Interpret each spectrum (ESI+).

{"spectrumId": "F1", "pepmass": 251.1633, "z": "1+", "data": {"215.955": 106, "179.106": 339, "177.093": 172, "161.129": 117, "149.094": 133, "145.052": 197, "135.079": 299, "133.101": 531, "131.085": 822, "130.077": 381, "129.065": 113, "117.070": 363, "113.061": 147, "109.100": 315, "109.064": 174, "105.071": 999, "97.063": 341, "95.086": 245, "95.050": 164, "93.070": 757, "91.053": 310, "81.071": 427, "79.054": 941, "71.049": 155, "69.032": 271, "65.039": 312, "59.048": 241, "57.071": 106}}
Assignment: Composition C15H23O3+; not identified further. Confidence 1.00. RT = 6.7 min.
Annotated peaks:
  57.071 = C4H9+
  59.048 = C3H7O+
  65.039 = C5H5+
  71.049 = C4H7O+
  79.054 = C6H7+
  81.071 = C6H9+
  93.070 = C7H9+
  95.050 = C6H7O+
  95.086 = C7H11+
  109.064 = C7H9O+
  117.070 = C9H9+
  131.085 = C10H11+
  133.101 = C10H13+
  179.106 = C11H15O2+ (loss of C4H8O)
Structure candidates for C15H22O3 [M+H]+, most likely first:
  Piperdial, CC1C=C(C=O)C(C=O)C(O)C2CC(C)(C)CC12 13%
  something else 87%

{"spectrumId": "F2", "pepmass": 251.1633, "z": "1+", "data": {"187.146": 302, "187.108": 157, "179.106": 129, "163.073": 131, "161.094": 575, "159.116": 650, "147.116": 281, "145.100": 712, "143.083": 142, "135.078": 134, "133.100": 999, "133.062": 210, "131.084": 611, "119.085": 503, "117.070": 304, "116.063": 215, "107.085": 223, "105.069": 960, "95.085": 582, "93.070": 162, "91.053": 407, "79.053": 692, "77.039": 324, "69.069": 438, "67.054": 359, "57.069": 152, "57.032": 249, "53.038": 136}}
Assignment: Composition C15H23O3+; not identified further. RT = 6.7 min

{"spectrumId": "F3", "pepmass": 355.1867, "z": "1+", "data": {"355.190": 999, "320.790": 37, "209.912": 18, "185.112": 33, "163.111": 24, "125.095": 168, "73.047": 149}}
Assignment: Composition C20H28NaO4+; not identified further. This scan alone may not settle the call. RT = 6.8 min

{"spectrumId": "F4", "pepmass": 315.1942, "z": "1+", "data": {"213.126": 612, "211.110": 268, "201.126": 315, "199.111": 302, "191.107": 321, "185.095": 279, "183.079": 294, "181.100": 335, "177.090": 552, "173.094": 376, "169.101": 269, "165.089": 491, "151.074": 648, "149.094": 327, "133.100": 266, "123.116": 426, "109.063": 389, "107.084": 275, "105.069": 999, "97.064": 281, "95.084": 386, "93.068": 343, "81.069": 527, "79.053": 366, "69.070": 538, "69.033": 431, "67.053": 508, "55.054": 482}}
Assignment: Composition C20H27O3+; not identified further. RT = 6.7 min

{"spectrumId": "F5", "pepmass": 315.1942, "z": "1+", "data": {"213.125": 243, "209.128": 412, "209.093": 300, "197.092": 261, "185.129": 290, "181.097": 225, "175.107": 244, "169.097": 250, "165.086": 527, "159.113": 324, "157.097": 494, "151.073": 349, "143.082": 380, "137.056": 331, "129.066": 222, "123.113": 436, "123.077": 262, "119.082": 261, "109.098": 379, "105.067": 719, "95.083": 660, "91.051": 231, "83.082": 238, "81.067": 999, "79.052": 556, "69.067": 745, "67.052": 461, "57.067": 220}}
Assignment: Composition C20H27O3+; not identified further. Some main peaks are unassigned, so the spectrum may be mixed. RT = 6.7 min

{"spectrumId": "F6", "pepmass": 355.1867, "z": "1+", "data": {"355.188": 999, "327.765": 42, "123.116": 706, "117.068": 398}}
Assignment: Tentative composition C20H28NaO4+. Confidence 0.85. RT = 6.8 min.
Annotated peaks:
  123.116 = C9H15+
  355.188 = C20H28NaO4+ precursor

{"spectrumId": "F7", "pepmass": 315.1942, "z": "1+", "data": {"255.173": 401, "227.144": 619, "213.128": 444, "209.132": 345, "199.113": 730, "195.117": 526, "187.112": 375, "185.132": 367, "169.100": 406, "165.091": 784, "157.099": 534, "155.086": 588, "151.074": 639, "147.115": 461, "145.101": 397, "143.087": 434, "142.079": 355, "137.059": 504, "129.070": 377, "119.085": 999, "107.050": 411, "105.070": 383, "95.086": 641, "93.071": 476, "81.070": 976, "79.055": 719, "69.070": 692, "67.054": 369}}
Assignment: C20H27O3+; most likely C20H26O3 as [M+H]+. No structure assigned. Confidence 0.83. RT = 6.7 min.
Annotated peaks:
  67.054 = C5H7+
  69.070 = C5H9+
  79.055 = C6H7+
  81.070 = C6H9+
  93.071 = C7H9+
  95.086 = C7H11+
  105.070 = C8H9+
  107.050 = C7H7O+
  119.085 = C9H11+
  129.070 = C10H9+
  137.059 = C8H9O2+
  143.087 = C11H11+
  145.101 = C11H13+
  155.086 = C12H11+
  165.091 = C10H13O2+
  185.132 = C14H17+
  187.112 = C13H15O+
  195.117 = C15H15+
  199.113 = C14H15O+
  209.132 = C16H17+
  213.128 = C15H17O+
  227.144 = C16H19O+ (loss of C4H8O2)
  255.173 = C18H23O+ (loss of C2H4O2)

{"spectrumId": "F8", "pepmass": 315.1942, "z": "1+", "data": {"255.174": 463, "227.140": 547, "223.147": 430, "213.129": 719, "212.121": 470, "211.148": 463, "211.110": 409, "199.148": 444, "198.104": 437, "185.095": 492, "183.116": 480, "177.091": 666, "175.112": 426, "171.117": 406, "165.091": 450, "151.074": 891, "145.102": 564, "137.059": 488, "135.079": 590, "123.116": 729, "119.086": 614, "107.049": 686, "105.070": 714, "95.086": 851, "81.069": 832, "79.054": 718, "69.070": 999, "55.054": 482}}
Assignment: C20H27O3+; most likely C20H26O3 as [M+H]+. No structure assigned. Confidence 0.71. RT = 6.8 min.
Annotated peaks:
  55.054 = C4H7+
  69.070 = C5H9+
  79.054 = C6H7+
  81.069 = C6H9+
  95.086 = C7H11+
  105.070 = C8H9+
  107.049 = C7H7O+
  119.086 = C9H11+
  123.116 = C9H15+
  137.059 = C8H9O2+
  145.102 = C11H13+
  165.091 = C10H13O2+
  171.117 = C13H15+
  175.112 = C12H15O+
  177.091 = C11H13O2+
  183.116 = C14H15+
  198.104 = C14H14O+•
  199.148 = C15H19+
  211.148 = C16H19+
  223.147 = C17H19+ (loss of C3H8O3)
  255.174 = C18H23O+ (loss of C2H4O2)

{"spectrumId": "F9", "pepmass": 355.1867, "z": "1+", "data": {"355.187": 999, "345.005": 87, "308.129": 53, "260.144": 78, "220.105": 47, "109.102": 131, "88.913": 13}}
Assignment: Tentative composition C20H28NaO4+. RT = 6.7 min

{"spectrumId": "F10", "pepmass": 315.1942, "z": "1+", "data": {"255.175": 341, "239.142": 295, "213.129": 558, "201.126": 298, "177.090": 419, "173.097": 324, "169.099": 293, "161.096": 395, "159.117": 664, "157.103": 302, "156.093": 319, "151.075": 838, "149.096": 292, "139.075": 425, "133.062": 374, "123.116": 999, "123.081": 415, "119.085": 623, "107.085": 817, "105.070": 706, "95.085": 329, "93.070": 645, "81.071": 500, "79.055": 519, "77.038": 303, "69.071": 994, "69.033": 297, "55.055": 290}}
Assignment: C20H27O3+; most likely C20H26O3 as [M+H]+. No structure assigned. Confidence 0.84. RT = 6.6 min.
Annotated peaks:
  55.055 = C4H7+
  69.033 = C4H5O+
  69.071 = C5H9+
  77.038 = C6H5+
  79.055 = C6H7+
  81.071 = C6H9+
  93.070 = C7H9+
  95.085 = C7H11+
  105.070 = C8H9+
  107.085 = C8H11+
  119.085 = C9H11+
  123.081 = C8H11O+
  139.075 = C8H11O2+
  149.096 = C10H13O+
  151.075 = C9H11O2+
  156.093 = C12H12+•
  159.117 = C12H15+
  161.096 = C11H13O+
  173.097 = C12H13O+
  239.142 = C17H19O+ (loss of C3H8O2)
  255.175 = C18H23O+ (loss of C2H4O2)
Structure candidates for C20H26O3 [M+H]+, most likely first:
  4-Oxoretinoic acid, CC(C=CC1=C(C)C(=O)CCC1(C)C)=CC=CC(C)=CC(=O)O 45%
  something else 55%

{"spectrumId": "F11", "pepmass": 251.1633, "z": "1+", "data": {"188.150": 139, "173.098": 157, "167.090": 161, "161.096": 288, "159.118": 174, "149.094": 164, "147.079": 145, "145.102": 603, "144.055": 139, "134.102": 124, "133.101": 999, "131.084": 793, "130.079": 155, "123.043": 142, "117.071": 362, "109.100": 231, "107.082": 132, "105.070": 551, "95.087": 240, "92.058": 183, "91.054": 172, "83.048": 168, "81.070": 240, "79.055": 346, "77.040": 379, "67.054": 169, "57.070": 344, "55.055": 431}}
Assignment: C15H23O3+; most likely C15H22O3 as [M+H]+. No structure assigned. Confidence 0.89. RT = 6.7 min.
Annotated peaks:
  55.055 = C4H7+
  57.070 = C4H9+
  67.054 = C5H7+
  79.055 = C6H7+
  81.070 = C6H9+
  83.048 = C5H7O+
  91.054 = C7H7+
  105.070 = C8H9+
  117.071 = C9H9+
  133.101 = C10H13+
  145.102 = C11H13+
  159.118 = C12H15+ (loss of C3H8O3)
  161.096 = C11H13O+ (loss of C4H10O2)

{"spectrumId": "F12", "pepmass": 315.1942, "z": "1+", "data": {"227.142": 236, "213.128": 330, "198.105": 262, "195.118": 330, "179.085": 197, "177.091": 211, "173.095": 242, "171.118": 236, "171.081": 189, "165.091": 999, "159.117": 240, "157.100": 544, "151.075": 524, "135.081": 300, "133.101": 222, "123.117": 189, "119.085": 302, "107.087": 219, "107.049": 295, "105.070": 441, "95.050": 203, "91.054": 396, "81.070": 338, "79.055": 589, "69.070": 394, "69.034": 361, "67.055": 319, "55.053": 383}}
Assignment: C20H27O3+; most likely C20H26O3 as [M+H]+. No structure assigned. Confidence 0.84. RT = 6.7 min.
Annotated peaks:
  55.053 = C4H7+
  67.055 = C5H7+
  69.034 = C4H5O+
  69.070 = C5H9+
  79.055 = C6H7+
  81.070 = C6H9+
  91.054 = C7H7+
  95.050 = C6H7O+
  105.070 = C8H9+
  107.049 = C7H7O+
  119.085 = C9H11+
  123.117 = C9H15+
  133.101 = C10H13+
  135.081 = C9H11O+
  151.075 = C9H11O2+
  157.100 = C12H13+
  159.117 = C12H15+
  165.091 = C10H13O2+
  171.081 = C12H11O+
  171.118 = C13H15+
  173.095 = C12H13O+
  177.091 = C11H13O2+
  195.118 = C15H15+
  213.128 = C15H17O+
  227.142 = C16H19O+ (loss of C4H8O2)
Structure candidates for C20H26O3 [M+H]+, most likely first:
  4-Oxoretinoic acid, CC(C=CC1=C(C)C(=O)CCC1(C)C)=CC=CC(C)=CC(=O)O 14%
  something else 86%

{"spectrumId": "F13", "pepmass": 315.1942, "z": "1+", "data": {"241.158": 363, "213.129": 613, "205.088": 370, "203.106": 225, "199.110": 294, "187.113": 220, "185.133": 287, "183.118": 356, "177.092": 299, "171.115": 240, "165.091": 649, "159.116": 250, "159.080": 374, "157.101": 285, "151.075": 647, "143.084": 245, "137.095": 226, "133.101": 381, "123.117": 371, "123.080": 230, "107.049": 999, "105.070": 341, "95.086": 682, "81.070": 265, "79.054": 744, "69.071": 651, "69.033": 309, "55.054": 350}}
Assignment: C20H27O3+; most likely C20H26O3 as [M+H]+. No structure assigned. Confidence 0.84. RT = 6.7 min.
Annotated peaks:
  55.054 = C4H7+
  69.033 = C4H5O+
  69.071 = C5H9+
  79.054 = C6H7+
  81.070 = C6H9+
  95.086 = C7H11+
  105.070 = C8H9+
  107.049 = C7H7O+
  123.080 = C8H11O+
  123.117 = C9H15+
  133.101 = C10H13+
  137.095 = C9H13O+
  151.075 = C9H11O2+
  157.101 = C12H13+
  159.080 = C11H11O+
  159.116 = C12H15+
  165.091 = C10H13O2+
  177.092 = C11H13O2+
  185.133 = C14H17+
  203.106 = C13H15O2+
  241.158 = C17H21O+ (loss of C3H6O2)
Structure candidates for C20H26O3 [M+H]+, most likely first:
  4-Oxoretinoic acid, CC(C=CC1=C(C)C(=O)CCC1(C)C)=CC=CC(C)=CC(=O)O 29%
  Leojaponin, CC1=C(CCc2ccoc2)C2(C)CCCC(C)(C)C2=C(O)C1=O 8%
  CC1=C(CCc2ccoc2)C2(C)CCCC(C)(C)C2=COC1=O 7%
  Taxodione, CC(C)C1=CC2=CC(=O)C3C(C)(C)CCCC3(C)C2=C(O)C1=O 5%
  something else 51%

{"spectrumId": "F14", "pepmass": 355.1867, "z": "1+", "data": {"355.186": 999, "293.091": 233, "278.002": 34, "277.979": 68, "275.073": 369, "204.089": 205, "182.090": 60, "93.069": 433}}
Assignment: Tentative composition C20H28NaO4+. This scan alone may not settle the call. RT = 6.7 min

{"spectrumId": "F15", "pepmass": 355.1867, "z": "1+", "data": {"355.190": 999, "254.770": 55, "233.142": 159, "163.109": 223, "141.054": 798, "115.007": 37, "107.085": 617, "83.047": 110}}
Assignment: Tentative composition C20H28NaO4+. This scan alone may not settle the call. RT = 6.7 min

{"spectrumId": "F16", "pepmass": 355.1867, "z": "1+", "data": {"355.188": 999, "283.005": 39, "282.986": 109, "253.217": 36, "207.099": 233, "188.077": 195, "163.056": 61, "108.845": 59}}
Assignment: Tentative composition C20H28NaO4+. RT = 6.8 min

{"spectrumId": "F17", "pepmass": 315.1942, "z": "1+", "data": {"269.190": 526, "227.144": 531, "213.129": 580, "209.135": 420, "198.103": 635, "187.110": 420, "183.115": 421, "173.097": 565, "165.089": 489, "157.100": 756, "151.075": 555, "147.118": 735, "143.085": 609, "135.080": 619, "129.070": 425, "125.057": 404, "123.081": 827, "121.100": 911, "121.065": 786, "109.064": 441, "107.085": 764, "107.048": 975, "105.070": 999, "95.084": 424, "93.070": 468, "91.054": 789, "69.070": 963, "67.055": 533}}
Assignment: C20H27O3+; most likely C20H26O3 as [M+H]+. No structure assigned. Confidence 0.84. RT = 6.6 min.
Annotated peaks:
  67.055 = C5H7+
  69.070 = C5H9+
  91.054 = C7H7+
  93.070 = C7H9+
  105.070 = C8H9+
  107.048 = C7H7O+
  107.085 = C8H11+
  109.064 = C7H9O+
  121.065 = C8H9O+
  121.100 = C9H13+
  123.081 = C8H11O+
  129.070 = C10H9+
  135.080 = C9H11O+
  143.085 = C11H11+
  147.118 = C11H15+
  151.075 = C9H11O2+
  173.097 = C12H13O+
  198.103 = C14H14O+•
  227.144 = C16H19O+ (loss of C4H8O2)
  269.190 = C19H25O+ (loss of CH2O2)
Structure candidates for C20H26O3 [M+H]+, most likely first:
  4-Oxoretinoic acid, CC(C=CC1=C(C)C(=O)CCC1(C)C)=CC=CC(C)=CC(=O)O 16%
  CC1=CC2=C(CC(C)C2)C(=O)C2(C)C(=O)CC(C)(C)C2CC1=O 5%
  something else 79%

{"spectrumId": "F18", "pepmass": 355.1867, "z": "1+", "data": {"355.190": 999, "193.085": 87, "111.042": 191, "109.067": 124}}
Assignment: Tentative composition C20H28NaO4+. Confidence 0.88. RT = 6.9 min.
Annotated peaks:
  111.042 = C4H8NaO2+
  193.085 = C9H14NaO3+
  355.190 = C20H28NaO4+ precursor

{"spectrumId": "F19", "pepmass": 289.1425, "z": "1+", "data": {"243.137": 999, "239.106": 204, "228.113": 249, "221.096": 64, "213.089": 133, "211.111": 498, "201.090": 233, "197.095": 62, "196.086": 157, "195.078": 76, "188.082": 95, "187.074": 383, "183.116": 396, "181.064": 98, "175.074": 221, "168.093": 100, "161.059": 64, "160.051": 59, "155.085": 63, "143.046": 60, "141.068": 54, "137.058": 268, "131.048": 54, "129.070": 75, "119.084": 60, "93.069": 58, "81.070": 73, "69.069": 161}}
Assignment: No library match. No confident formula. Losses from the precursor: CH2O2 to 243.137. By mass alone: 155.085 C12H11+, 129.070 C10H9+, 81.070 C6H9+, 69.069 C5H9+. RT = 6.7 min

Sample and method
Source: Sandwithia guyanensis
Instrument: 6520 Quadrupole Time-of-Flight LC/MS
Preparation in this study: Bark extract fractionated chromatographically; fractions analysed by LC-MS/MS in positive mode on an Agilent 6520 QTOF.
Sample: fraction: F9; material: bark
Data set: Sandwithia guyanensis extract and fractions
Tags: Sandwithia, Euphorbiaceae
Repository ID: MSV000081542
